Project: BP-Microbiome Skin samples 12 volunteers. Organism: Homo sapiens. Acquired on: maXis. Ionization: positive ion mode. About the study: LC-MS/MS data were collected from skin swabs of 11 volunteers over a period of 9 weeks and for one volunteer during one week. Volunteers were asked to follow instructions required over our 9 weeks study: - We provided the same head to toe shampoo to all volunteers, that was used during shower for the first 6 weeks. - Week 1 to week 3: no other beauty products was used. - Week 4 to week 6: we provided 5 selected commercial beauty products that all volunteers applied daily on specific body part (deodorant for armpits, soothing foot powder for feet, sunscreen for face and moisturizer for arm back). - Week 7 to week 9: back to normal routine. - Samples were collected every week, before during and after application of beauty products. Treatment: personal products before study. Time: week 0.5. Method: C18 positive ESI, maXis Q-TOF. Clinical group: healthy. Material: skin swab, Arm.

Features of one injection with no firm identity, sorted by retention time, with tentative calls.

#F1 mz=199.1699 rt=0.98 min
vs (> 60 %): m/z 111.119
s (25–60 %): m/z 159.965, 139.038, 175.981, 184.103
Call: Tentative composition C12H23O2+. A better scan would help confirm this. Some main peaks are unassigned, so the spectrum may be mixed.

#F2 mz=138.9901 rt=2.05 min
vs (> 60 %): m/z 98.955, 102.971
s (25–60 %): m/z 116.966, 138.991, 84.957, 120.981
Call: Likely inorganic or metal-containing ion.

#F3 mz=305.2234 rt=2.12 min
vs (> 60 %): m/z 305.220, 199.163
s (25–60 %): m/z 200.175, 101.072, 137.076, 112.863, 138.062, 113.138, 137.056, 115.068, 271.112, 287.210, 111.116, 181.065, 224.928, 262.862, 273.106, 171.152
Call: Small ions: 111.116 C8H15+, 101.072 C4H9N2O+. No confident formula. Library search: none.

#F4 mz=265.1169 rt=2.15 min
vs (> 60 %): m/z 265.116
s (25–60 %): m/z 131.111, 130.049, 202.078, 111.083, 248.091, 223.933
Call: Composition C13H17N2O4+; not identified further. A better scan would help confirm this.

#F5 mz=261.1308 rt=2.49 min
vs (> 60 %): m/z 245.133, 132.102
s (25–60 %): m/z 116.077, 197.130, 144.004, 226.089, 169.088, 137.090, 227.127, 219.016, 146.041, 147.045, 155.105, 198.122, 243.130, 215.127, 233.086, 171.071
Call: Precursor loses CH2O2 to 215.127. No confident formula. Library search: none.

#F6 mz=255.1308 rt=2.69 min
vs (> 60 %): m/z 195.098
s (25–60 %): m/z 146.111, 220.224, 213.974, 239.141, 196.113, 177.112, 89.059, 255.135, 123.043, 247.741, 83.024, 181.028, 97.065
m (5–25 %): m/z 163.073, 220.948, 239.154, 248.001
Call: Small ions: 89.059 C4H9O2+. Possible markers: 89.059 (polyethylene glycol unit). No confident formula. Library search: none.

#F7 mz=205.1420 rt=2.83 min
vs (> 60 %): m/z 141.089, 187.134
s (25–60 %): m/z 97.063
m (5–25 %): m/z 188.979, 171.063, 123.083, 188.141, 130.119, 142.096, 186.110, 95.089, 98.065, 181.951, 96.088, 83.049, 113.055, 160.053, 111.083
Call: Composition C10H21O4+; not identified further. A better scan would help confirm this. Some main peaks are unassigned, so the spectrum may be mixed.

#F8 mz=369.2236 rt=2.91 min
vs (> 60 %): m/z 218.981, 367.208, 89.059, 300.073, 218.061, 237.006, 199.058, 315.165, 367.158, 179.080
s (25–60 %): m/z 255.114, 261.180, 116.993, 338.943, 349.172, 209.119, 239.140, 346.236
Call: Small ions: 89.059 C4H9O2+. Possible markers: 89.059 (polyethylene glycol unit). No confident formula. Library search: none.

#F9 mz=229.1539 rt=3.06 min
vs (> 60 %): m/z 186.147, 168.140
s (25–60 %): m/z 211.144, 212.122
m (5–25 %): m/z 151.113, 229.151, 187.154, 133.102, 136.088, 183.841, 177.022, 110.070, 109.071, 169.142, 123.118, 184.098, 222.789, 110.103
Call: Precursor loses H2O to 211.144, HNCO to 186.147. Small ions: 151.113 C10H15O+, 123.118 C9H15+. No confident formula. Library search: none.

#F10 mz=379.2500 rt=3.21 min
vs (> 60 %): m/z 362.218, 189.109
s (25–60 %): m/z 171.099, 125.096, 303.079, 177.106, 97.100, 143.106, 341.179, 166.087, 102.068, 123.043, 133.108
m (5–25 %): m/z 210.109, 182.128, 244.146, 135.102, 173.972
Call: Small ions: 97.100 C7H13+. No confident formula. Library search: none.

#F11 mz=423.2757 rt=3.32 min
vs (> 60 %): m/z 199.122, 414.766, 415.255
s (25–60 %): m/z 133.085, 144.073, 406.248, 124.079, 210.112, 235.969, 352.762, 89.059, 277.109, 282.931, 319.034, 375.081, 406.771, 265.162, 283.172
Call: Precursor loses NH3 to 406.248. Small ions: 89.059 C4H9O2+. Possible markers: 89.059 (polyethylene glycol unit). No confident formula. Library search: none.

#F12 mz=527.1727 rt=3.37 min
vs (> 60 %): m/z 181.049 [C9H9O4+]
m (5–25 %): m/z 185.081 [C9H13O4+], 343.103 [C15H19O9+ loss of C9H12O4], 199.060 [C9H11O5+], 325.084, 182.051, 525.293, 181.087 [C10H13O3+], 153.055 [C8H9O3+], 110.038, 154.065, 204.079, 283.145, 269.025, 344.110, 345.127, 433.038, 193.056
Call: C24H31O13+; most likely C24H30O13 as [M+H]+. No structure assigned. A better scan would help confirm this.
Chance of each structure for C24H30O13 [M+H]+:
  COc1cc(C(=O)OCC2OC(Oc3cc(OC)c(OC)c(OC)c3)C(O)C(O)C2O)cc(OC)c1O (0.24)
  something else (0.76)

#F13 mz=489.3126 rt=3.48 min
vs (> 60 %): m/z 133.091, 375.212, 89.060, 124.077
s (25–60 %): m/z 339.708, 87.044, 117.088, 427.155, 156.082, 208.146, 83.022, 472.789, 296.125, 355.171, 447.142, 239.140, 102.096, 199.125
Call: Small ions: 124.077 C7H10NO+, 89.060 C4H9O2+, 87.044 C4H7O2+. Possible markers: 89.060 (polyethylene glycol unit). No confident formula. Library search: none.

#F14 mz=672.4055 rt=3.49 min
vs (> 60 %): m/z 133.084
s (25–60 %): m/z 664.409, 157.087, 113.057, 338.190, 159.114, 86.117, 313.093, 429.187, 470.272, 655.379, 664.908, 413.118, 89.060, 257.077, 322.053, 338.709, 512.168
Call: Precursor loses NH3 to 655.379. Small ions: 89.060 C4H9O2+. Possible markers: 89.060 (polyethylene glycol unit). No confident formula. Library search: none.

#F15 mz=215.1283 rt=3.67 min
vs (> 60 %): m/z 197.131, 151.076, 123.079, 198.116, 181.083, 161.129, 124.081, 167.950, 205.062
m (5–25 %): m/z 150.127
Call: Tentative composition C11H19O4+. Another ion of the same compound would help confirm this. Some main peaks are unassigned, so the spectrum may be mixed.

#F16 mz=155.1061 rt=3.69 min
vs (> 60 %): m/z 155.107 [C9H15O2+ (precursor)], 95.086 [C7H11+ loss of C2H4O2], 96.085
s (25–60 %): m/z 137.095 [C9H13O+ loss of H2O], 108.033, 119.086 [C9H11+ loss of 2 H2O], 93.069 [C7H9+ loss of C2H6O2], 79.053 [C6H7+ loss of C3H8O2]
m (5–25 %): m/z 100.886, 99.081 [C6H11O+ loss of C3H4O], 135.164, 85.025, 113.962, 113.059 [C6H9O2+ loss of C3H6], 130.984, 109.098, 113.091, 138.008
Call: C9H15O2+; most likely C9H14O2 as [M+H]+. No structure assigned.
Chance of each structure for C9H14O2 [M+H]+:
  Octahydrocoumarin, trans-(-)-, O=C1CCC2CCCCC2O1 (0.17)
  5-(1-methylcyclobutyl)oxolan-2-one, CC1(C2CCC(=O)O2)CCC1 (0.04)
  Godecke, O=C1CC2(CCCCC2)CO1 (0.04)
  something else (0.75)

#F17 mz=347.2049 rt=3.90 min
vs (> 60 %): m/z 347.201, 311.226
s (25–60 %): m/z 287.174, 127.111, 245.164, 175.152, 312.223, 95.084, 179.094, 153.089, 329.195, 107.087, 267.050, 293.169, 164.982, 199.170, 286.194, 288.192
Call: Precursor loses H2O to 329.195, HCl to 311.226. Small ions: 107.087 C8H11+. No confident formula. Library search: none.

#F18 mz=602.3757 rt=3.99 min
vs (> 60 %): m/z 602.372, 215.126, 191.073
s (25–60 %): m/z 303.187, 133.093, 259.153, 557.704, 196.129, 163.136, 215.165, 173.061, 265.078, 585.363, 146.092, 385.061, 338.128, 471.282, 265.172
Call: Composition C27H56NO13+; not identified further. A better scan would help confirm this.

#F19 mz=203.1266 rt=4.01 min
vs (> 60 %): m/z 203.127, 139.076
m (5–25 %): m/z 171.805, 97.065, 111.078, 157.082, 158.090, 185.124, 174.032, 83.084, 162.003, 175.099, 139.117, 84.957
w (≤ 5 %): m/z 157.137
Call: Composition C10H19O4+; not identified further. A better scan would help confirm this.

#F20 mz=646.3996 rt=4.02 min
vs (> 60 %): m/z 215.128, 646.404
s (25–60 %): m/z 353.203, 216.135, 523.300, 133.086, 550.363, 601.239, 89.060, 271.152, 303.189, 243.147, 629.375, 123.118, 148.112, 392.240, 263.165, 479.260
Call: Precursor loses NH3 to 629.375. Small ions: 148.112 C10H14N+, 123.118 C9H15+, 89.060 C4H9O2+. Possible markers: 89.060 (polyethylene glycol unit). No confident formula. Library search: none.

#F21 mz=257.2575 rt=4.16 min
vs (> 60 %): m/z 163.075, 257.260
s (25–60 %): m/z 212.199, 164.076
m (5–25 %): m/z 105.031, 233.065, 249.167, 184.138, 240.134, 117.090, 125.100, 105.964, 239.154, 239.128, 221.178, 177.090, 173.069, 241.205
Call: Composition C15H33N2O+; not identified further. A better scan would help confirm this. Some main peaks are unassigned, so the spectrum may be mixed.

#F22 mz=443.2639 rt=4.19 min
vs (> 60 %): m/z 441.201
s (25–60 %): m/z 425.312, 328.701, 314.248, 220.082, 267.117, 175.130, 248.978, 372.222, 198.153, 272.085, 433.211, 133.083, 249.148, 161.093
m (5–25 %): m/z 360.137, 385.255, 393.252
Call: No confident formula. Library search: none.

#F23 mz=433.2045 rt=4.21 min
vs (> 60 %): m/z 433.206 [C20H33O10+ (precursor)]
s (25–60 %): m/z 155.070 [C8H11O3+]
m (5–25 %): m/z 173.079 [C8H13O4+], 217.106 [C10H17O5+], 199.096 [C10H15O4+], 389.179 [C18H29O9+ loss of C2H4O], 174.084, 111.042, 129.056
w (≤ 5 %): m/z 127.073, 246.107, 121.105, 218.108, 220.929, 246.132, 327.163 [C13H27O9+ loss of C7H6O], 354.212, 413.249
Call: [M+H]+ of C20H32O10; best candidate, uncertain: 1,4,7,14,17,20-hexaoxacyclohexacosane-8,13,21,26-tetrone, O=C1CCCCC(=O)OCCOCCOC(=O)CCCCC(=O)OCCOCCO1. Class: Carboxylic acids and derivatives. A better scan would help confirm this.
Chance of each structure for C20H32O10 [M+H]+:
  1,4,7,14,17,20-hexaoxacyclohexacosane-8,13,21,26-tetrone, O=C1CCCCC(=O)OCCOCCOC(=O)CCCCC(=O)OCCOCCO1 (0.61)
  something else (0.39)

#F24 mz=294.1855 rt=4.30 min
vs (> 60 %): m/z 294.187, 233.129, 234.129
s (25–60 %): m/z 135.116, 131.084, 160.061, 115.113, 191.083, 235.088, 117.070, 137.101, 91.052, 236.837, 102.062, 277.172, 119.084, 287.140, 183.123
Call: Tentative composition C20H24NO+. Some main peaks are unassigned, so the spectrum may be mixed.

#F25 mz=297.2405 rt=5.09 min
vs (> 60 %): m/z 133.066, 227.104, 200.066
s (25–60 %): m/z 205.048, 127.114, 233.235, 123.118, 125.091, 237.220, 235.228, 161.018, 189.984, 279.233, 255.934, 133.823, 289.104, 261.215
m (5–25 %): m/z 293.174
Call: Tentative composition C18H33O3+. A better scan would help confirm this. Some main peaks are unassigned, so the spectrum may be mixed.
